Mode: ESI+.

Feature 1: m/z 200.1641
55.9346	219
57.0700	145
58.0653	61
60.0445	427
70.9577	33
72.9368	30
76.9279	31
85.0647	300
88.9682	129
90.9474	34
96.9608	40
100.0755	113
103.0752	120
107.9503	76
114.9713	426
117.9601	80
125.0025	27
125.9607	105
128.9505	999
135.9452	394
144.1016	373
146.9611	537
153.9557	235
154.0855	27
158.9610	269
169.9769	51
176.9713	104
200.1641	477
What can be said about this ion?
Tentative composition C11H22NO2+. The call may need more than this one scan. Some main peaks are unassigned, so the spectrum may be mixed. RT 7.8 min.

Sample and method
Sample origin: Nicotiana benthamiana
Mass spectrometer: Q Exactive
Preparation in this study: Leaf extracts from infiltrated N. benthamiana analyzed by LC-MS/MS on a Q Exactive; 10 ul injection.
Material: leaf
Treatment: no labeled substrate
Genotype: empty vector
Project: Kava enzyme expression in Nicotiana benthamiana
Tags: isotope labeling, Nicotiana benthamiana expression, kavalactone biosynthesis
